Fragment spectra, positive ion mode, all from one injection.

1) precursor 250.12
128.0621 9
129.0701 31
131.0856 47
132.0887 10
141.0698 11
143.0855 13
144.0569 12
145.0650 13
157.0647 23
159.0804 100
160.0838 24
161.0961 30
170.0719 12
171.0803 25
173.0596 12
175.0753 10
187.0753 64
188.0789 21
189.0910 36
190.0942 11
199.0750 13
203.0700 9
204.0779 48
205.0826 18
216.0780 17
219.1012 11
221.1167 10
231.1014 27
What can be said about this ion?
By mass alone: 143.0855 C11H11+, 141.0698 C11H9+, 131.0856 C10H11+, 129.0701 C10H9+. Formula: undetermined. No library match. It comes off at 2.0 min.

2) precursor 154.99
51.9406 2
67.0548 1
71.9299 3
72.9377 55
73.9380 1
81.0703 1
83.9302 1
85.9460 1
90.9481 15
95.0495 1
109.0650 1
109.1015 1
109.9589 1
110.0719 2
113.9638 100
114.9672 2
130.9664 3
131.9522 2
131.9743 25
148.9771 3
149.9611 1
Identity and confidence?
Likely inorganic or metal-containing ion. Estimated probability 0.80. It comes off at 2.0 min.

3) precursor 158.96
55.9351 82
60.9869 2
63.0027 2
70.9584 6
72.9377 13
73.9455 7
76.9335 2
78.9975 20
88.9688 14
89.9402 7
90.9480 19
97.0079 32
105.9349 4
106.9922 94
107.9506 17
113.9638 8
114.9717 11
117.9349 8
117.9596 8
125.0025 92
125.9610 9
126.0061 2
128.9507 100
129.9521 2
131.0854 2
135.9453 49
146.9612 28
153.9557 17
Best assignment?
Likely inorganic or metal-containing ion. Estimated probability 0.80. It comes off at 2.1 min.

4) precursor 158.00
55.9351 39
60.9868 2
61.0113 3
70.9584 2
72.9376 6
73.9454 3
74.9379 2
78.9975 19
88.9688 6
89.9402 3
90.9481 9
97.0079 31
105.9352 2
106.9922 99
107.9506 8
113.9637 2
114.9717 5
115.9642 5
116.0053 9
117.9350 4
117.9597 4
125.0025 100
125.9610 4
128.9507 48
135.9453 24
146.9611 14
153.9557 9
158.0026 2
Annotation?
Likely inorganic or metal-containing ion. Estimated probability 0.80. It comes off at 2.1 min.

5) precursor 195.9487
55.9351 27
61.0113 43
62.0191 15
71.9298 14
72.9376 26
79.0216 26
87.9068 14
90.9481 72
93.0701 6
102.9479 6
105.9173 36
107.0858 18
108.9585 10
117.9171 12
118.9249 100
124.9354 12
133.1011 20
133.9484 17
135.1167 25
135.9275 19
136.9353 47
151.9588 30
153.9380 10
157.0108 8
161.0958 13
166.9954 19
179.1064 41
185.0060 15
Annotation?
Likely inorganic or metal-containing ion. Estimated probability 0.80. It comes off at 2.1 min.

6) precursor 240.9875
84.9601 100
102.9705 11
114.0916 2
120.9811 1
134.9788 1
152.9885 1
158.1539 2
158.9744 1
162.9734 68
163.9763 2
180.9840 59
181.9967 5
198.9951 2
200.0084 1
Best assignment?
Likely inorganic or metal-containing ion. Estimated probability 0.80. It comes off at 2.1 min.

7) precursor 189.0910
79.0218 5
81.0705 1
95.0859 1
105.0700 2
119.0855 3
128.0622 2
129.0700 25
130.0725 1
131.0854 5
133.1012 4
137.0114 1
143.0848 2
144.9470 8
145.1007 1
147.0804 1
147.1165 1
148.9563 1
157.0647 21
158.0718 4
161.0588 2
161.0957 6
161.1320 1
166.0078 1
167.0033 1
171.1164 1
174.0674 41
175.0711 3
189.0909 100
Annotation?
By mass alone: 158.0718 C9H8N3+, 133.1012 C10H13+, 131.0854 C10H11+, 129.0700 C10H9+, 119.0855 C9H11+. Formula: undetermined. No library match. It comes off at 2.1 min.

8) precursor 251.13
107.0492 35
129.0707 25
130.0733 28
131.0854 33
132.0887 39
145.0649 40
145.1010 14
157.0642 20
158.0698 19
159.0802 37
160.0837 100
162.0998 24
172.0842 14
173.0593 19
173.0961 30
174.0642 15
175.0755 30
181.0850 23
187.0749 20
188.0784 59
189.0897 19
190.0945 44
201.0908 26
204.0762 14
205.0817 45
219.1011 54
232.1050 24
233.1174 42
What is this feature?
By mass alone: 145.1010 C11H13+, 131.0854 C10H11+. Formula: undetermined. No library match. It comes off at 2.1 min.

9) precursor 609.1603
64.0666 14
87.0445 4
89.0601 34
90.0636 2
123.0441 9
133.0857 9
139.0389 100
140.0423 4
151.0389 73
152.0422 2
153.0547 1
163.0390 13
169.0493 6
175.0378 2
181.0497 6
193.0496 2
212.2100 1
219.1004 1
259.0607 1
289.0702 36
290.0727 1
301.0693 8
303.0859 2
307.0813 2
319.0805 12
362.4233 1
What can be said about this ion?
By mass alone: 139.0389 C7H7O3+, 123.0441 C7H7O2+, 89.0601 C4H9O2+. Formula: undetermined. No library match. It comes off at 2.1 min.

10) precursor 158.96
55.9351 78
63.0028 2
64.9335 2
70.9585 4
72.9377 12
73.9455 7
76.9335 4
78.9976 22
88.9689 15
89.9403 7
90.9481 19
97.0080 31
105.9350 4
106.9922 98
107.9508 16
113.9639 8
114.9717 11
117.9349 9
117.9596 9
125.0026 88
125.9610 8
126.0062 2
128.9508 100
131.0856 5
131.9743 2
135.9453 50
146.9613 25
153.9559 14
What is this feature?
Likely inorganic or metal-containing ion. Estimated probability 0.80. It comes off at 2.1 min.

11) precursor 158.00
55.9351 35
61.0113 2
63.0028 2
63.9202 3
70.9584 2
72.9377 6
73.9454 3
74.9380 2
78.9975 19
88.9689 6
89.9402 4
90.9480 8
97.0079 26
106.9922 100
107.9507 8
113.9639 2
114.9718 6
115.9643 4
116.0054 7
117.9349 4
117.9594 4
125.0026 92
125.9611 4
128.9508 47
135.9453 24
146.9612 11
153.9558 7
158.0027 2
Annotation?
Likely inorganic or metal-containing ion. Estimated probability 0.80. It comes off at 2.1 min.

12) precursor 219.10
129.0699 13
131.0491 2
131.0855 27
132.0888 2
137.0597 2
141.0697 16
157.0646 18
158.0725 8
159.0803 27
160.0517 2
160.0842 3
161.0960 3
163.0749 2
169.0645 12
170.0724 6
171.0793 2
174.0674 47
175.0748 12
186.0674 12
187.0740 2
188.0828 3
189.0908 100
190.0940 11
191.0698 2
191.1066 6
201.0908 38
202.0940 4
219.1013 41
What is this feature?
By mass alone: 141.0697 C11H9+, 131.0855 C10H11+, 129.0699 C10H9+. Formula: undetermined. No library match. It comes off at 2.1 min.

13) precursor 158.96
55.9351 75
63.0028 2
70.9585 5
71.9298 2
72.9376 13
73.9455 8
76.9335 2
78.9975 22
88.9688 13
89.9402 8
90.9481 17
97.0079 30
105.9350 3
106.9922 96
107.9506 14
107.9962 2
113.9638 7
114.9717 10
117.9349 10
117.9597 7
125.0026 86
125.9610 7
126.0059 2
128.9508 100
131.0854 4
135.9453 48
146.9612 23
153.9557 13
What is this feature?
Likely inorganic or metal-containing ion. Estimated probability 0.80. It comes off at 2.2 min.

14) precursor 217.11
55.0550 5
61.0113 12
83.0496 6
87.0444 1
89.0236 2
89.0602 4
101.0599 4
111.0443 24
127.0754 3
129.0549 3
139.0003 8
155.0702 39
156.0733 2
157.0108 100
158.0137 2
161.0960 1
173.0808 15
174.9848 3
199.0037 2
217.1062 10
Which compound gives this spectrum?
By mass alone: 83.0496 C5H7O+. Formula: undetermined. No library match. It comes off at 2.2 min.

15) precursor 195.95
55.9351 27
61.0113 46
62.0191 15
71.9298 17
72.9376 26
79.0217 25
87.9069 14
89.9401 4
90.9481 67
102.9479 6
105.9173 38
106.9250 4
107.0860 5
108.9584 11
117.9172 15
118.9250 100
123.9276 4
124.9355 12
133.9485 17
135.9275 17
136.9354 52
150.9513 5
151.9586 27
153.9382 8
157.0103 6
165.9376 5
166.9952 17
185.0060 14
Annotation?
Likely inorganic or metal-containing ion. Estimated probability 0.80. It comes off at 2.2 min.

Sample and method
Source: Euphorbiaceae
Mass spectrometer: Q-Exactive Plus
Study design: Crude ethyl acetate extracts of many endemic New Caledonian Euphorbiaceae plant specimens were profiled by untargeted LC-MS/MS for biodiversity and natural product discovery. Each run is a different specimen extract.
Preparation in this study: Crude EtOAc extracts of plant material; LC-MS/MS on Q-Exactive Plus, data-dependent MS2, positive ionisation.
Extract: ethyl acetate
Material: plant crude extract
Method: Q-Exactive Plus, ddMS2, positive mode
Setting: New Caledonia
Title: New Caledonian Euphorbiaceae part2
